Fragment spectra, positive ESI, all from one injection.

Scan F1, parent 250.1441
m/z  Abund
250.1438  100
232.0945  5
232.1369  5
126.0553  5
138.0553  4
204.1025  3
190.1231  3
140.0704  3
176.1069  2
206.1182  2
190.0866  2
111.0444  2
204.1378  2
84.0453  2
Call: Composition C14H20NO3+; not identified further. (p = 0.95). Elutes at 64 s.
Peak assignments: 250.1438 = C14H20NO3+ (precursor) | 206.1182 = C12H16NO2+ (loss of C2H4O) | 204.1025 = C12H14NO2+ (loss of C2H6O) | 190.1231 = C12H16NO+ (loss of C2H4O2) | 190.0866 = C11H12NO2+ (loss of C3H8O) | 176.1069 = C11H14NO+ (loss of C3H6O2) | 140.0704 = C7H10NO2+ (loss of C7H10O) | 138.0553 = C7H8NO2+ (loss of C7H12O) | 126.0553 = C6H8NO2+ (loss of C8H12O) | 111.0444 = C6H7O2+ (loss of C8H13NO) | 84.0453 = C4H6NO+ (loss of C10H14O2)

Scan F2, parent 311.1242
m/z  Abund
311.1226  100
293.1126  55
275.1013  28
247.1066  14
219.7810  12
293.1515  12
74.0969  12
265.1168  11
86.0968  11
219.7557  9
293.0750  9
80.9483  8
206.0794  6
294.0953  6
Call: By mass alone: 86.0968 C5H12N+, 74.0969 C4H12N+. Possible markers: 86.0968 (leucine or isoleucine immonium). Elutes at 61 s.

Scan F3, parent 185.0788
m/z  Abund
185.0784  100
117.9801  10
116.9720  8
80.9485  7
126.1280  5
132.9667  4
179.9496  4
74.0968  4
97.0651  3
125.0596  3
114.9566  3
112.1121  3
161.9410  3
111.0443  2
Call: By mass alone: 111.0443 C6H7O2+. Elutes at 64 s.

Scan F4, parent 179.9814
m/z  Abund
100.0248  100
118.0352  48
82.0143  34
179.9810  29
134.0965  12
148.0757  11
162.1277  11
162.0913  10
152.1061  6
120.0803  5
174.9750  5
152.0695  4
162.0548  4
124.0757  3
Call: Losses from the precursor: SO3 to 100.0248. Elutes at 64 s.

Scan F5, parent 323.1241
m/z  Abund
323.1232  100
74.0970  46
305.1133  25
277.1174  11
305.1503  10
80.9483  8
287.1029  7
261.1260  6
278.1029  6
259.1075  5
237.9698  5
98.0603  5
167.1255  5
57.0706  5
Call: Likely formula C15H18N2O6 ([M+H]+, ion C15H19N2O6+). This scan alone may not settle the call. (p = 0.75). Elutes at 63 s.
Peak assignments: 323.1232 = C15H19N2O6+ (precursor) | 305.1133 = C15H17N2O5+ (loss of H2O) | 287.1029 = C15H15N2O4+ (loss of 2 H2O) | 278.1029 = C14H16NO5+ (loss of CH3NO) | 259.1075 = C14H15N2O3+ (loss of CH2O2 + H2O) | 98.0603 = C5H8NO+ | 74.0970 = C4H12N+ | 57.0706 = C4H9+

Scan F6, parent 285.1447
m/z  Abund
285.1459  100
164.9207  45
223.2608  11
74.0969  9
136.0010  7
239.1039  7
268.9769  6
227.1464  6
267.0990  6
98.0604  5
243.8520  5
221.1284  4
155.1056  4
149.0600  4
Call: Ion formula probably C13H21N2O5+. This ion alone may not settle the call. Elutes at 64 s.

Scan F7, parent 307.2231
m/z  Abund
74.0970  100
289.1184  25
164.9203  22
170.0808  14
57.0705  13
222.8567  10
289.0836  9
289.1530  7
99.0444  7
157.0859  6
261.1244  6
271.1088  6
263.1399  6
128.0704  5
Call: By mass alone: 99.0444 C5H7O2+, 74.0970 C4H12N+, 57.0705 C4H9+. Elutes at 63 s.

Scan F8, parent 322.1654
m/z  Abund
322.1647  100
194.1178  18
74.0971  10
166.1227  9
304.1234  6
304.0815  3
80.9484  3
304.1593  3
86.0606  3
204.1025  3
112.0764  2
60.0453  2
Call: Ion formula probably C17H24NO5+. (p = 0.54). Elutes at 64 s.
Peak assignments: 322.1647 = C17H24NO5+ (precursor) | 204.1025 = C12H14NO2+ (loss of C5H10O3) | 194.1178 = C11H16NO2+ (loss of C6H8O3) | 166.1227 = C10H16NO+ (loss of C7H8O4) | 112.0764 = C6H10NO+ | 86.0606 = C4H8NO+ | 74.0971 = C4H12N+ | 60.0453 = C2H6NO+

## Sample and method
Source given for the study: environmental samples
Acquired on: Q Exactive
Preparation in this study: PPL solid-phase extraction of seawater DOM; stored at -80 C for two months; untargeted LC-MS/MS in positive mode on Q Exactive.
Depth: 125m
Material: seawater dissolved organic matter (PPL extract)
Setting: shipboard incubation experiment
Time: start (T0)
Method: LC-MS/MS positive mode, Q Exactive
Data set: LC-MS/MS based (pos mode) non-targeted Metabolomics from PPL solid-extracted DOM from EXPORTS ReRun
